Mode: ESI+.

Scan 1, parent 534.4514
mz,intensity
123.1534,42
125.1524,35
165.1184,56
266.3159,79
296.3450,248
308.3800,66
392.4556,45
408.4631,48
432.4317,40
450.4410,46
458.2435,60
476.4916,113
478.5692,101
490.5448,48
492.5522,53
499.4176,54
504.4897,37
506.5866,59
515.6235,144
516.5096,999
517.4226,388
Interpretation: Best ion formula, uncertain: C33H60NO4+. This scan alone may not settle the call. Retention time: 66.4 min.

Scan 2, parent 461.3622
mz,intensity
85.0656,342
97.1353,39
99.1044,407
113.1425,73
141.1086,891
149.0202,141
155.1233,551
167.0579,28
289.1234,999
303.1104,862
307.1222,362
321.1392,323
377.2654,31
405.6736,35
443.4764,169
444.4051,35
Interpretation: Ion formula C29H49O4+; adduct and structure open. This scan alone may not settle the call. Much of the strong signal is not assigned to this ion. Retention time: 66.4 min.

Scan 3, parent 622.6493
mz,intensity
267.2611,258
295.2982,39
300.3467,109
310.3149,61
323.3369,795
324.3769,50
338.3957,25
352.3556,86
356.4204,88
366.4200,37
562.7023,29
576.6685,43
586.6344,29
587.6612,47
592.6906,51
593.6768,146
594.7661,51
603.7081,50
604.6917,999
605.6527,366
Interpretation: Best ion formula, uncertain: C41H84NO2+. Retention time: 66.4 min.

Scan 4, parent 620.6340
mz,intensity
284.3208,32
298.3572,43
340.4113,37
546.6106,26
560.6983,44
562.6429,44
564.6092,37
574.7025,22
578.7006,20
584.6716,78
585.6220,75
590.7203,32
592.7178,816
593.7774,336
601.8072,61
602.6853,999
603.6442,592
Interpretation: Likely inorganic or metal-containing ion. Retention time: 66.4 min.

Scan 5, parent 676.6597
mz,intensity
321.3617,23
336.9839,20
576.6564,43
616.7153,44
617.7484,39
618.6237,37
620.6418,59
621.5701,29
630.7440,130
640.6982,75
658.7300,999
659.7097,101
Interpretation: Likely inorganic or metal-containing ion. Retention time: 66.5 min.

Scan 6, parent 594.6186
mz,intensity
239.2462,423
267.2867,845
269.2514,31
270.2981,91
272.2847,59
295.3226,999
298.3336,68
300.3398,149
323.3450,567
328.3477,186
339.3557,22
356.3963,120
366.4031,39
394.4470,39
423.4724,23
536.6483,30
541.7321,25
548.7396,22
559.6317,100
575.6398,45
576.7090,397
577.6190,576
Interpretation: Best ion formula, uncertain: C39H80NO2+. Retention time: 66.6 min.

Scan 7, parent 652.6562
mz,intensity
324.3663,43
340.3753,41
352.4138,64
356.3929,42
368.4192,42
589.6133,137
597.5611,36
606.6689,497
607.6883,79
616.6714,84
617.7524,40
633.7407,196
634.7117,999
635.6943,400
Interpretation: Likely inorganic or metal-containing ion. Retention time: 66.6 min.

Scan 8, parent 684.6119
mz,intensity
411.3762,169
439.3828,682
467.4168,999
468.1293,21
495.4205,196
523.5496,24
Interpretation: Ion formula C41H82NO6+; adduct and structure open. This scan alone may not settle the call. Retention time: 66.9 min.

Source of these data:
Species: Homo sapiens
Acquired on: LTQ Orbitrap Velos
Method: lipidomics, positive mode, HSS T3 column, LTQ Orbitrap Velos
Extract: MPLEx chloroform phase (lipids)
Treatment: mock infection
Material: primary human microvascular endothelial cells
Time: 48 h
Title: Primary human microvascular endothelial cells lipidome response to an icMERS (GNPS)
Keywords: omics, lipidomics, MERS-CoV
